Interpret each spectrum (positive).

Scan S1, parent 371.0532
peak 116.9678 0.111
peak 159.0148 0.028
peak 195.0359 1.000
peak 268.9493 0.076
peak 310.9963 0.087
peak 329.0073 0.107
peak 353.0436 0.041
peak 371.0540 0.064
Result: Reads as metal adduct ion. Estimated probability 0.78. Elutes at 1753 s.

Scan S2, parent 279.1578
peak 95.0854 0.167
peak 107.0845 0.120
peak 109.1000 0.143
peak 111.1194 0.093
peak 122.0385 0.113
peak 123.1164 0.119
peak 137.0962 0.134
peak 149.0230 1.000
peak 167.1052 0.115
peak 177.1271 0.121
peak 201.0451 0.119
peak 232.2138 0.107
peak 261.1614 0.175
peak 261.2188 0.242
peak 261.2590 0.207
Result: Ion C16H23O4+, likely [M+H]+ of C16H22O4; structure open. Class: Benzene and substituted derivatives. Estimated probability 0.84. Elutes at 1769 s.
Peaks: m/z 177.1271 C12H17O+; m/z 149.0230 C8H5O3+; m/z 137.0962 C9H13O+; m/z 123.1164 C9H15+; m/z 109.1000 C8H13+; m/z 107.0845 C8H11+; m/z 95.0854 C7H11+
Chance of each structure for C16H22O4 [M+H]+: Dibutyl phthalate, CCCCOC(=O)c1ccccc1C(=O)OCCCC (0.13); Diisobutyl phthalate, CC(C)COC(=O)c1ccccc1C(=O)OCC(C)C (0.04); not listed (0.83)

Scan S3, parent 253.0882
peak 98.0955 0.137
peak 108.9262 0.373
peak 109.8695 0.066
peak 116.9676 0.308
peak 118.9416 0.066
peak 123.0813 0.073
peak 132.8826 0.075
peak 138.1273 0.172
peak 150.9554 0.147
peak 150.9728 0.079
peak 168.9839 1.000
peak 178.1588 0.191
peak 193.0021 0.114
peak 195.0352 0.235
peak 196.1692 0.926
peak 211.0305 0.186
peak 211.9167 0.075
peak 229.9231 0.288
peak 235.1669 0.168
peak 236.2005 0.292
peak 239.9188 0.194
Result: No formula scored well. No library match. Elutes at 1777 s.

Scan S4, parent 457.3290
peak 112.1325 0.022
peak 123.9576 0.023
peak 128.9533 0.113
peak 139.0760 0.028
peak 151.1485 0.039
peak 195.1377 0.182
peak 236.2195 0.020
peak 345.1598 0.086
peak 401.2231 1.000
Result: Ion formula probably C29H45O4+. A better scan would help confirm this. Much of the strong signal is not assigned to this ion. Elutes at 1779 s.

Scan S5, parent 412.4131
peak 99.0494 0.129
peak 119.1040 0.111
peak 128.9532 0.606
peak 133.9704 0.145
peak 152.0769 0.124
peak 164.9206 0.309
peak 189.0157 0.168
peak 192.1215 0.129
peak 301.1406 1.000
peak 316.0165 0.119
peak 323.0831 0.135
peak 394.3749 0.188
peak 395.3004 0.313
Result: Ion formula probably C26H54NO2+. A better scan would help confirm this. Much of the strong signal is not assigned to this ion. Elutes at 1788 s.

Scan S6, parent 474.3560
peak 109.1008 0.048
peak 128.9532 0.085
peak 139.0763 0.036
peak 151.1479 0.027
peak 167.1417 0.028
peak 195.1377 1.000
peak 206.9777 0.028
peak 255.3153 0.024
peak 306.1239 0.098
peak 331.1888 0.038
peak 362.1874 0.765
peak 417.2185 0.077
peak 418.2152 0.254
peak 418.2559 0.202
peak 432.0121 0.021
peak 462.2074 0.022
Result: Ion formula probably C29H48NO4+. A better scan would help confirm this. Much of the strong signal is not assigned to this ion. Elutes at 1791 s.

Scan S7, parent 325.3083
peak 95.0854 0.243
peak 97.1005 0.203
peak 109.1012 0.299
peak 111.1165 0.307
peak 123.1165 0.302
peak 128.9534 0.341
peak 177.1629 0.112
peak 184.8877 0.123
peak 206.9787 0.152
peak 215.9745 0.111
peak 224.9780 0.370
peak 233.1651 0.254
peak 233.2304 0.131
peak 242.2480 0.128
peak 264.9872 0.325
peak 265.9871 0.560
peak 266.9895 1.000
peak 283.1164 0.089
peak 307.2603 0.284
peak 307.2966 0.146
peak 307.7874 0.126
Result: Ion C21H41O2+, likely [M+H]+ of C21H40O2; structure open. Elutes at 1818 s.

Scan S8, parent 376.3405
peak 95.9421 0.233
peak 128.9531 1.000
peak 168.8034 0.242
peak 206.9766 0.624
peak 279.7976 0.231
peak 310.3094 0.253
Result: Ion formula probably C21H46NO4+. A better scan would help confirm this. Elutes at 1839 s.

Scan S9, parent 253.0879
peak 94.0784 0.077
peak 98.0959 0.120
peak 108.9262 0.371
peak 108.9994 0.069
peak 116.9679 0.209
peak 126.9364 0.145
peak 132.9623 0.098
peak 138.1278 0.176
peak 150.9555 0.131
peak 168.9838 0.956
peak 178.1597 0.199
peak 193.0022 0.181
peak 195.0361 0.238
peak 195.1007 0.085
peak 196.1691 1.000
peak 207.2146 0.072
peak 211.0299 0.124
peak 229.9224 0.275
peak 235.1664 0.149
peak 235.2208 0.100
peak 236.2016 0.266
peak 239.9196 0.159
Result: No formula scored well. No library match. Elutes at 1844 s.

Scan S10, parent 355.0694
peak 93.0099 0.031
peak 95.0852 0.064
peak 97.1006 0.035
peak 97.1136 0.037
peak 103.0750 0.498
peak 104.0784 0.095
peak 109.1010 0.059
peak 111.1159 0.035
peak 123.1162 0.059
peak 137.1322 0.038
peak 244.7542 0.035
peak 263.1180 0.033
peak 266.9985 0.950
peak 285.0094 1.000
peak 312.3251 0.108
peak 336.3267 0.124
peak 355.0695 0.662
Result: Reads as siloxane background ion. Estimated probability 0.95. Elutes at 1861 s.

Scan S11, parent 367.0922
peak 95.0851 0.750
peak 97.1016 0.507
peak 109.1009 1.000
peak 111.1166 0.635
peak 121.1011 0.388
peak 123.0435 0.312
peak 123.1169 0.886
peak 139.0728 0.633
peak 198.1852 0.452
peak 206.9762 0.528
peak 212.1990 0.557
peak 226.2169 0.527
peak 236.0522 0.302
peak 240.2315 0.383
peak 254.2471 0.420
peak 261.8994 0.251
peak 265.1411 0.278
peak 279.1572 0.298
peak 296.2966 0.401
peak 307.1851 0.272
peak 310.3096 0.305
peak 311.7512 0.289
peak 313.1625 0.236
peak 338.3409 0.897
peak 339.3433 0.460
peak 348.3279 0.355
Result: By mass alone: 123.1169 C9H15+, 121.1011 C9H13+, 111.1166 C8H15+, 109.1009 C8H13+, 97.1016 C7H13+, 95.0851 C7H11+. No formula scored well. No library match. Elutes at 1877 s.

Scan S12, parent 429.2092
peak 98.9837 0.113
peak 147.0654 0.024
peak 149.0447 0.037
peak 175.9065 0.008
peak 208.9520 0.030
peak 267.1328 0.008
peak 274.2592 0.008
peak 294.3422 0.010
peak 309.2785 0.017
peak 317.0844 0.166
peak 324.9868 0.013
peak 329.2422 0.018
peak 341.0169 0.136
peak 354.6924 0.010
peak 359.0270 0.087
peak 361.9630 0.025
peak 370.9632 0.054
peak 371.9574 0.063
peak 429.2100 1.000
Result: Reads as siloxane background ion. Estimated probability 0.95. Elutes at 1885 s.

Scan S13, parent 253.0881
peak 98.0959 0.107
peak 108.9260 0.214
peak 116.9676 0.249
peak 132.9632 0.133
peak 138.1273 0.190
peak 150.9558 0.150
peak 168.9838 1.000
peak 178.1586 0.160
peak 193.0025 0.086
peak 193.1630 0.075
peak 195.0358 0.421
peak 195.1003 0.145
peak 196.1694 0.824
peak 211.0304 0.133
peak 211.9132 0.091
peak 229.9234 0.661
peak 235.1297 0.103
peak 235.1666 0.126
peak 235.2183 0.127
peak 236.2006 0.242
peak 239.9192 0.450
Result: No formula scored well. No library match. Elutes at 1901 s.

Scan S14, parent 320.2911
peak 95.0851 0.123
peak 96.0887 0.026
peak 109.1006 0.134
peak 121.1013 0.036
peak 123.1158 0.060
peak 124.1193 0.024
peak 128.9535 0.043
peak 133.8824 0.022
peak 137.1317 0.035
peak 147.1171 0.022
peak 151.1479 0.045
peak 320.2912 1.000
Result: Ion formula probably C19H39NNaO+. Another ion of the same compound would help confirm this. Estimated probability 0.85. Elutes at 1904 s.
Peaks: m/z 320.2912 C19H39NNaO+ precursor; m/z 151.1479 C11H19+; m/z 137.1317 C10H17+; m/z 123.1158 C9H15+; m/z 121.1013 C9H13+; m/z 109.1006 C8H13+; m/z 95.0851 C7H11+

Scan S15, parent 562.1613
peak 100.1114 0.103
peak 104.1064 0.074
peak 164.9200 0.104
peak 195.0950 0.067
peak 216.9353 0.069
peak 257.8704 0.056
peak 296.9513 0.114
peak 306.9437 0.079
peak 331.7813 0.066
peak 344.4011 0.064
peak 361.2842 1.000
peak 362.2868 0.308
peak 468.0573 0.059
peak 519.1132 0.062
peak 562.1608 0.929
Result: By mass alone: 104.1064 C5H14NO+, 100.1114 C6H14N+. No formula scored well. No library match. Elutes at 1905 s.

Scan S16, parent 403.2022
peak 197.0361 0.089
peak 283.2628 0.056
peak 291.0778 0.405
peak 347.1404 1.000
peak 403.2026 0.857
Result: Ion formula probably C23H32O4P+. Estimated probability 0.60. Elutes at 1910 s.
Peaks: m/z 403.2026 C23H32O4P+ precursor; m/z 347.1404 C19H24O4P+ (loss of C4H8); m/z 291.0778 C15H16O4P+; m/z 197.0361 C9H10O3P+
Chance of each structure for C23H31O4P [M+H]+: Cc1cc2c(c(C(C)(C)C)c1)OP(=O)(O)Oc1c(cc(C)cc1C(C)(C)C)C2 (0.27); not listed (0.73)

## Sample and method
Species: Homo sapiens
Mass spectrometer: LTQ Orbitrap Velos
Study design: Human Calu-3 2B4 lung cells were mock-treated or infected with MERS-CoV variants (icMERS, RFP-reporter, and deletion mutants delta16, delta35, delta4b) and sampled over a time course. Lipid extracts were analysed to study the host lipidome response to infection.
Material: Calu-3 2B4 cells
Time: 0 hours
Treatment: icMERS-CoV infection
Method: lipidomics, positive mode
Study: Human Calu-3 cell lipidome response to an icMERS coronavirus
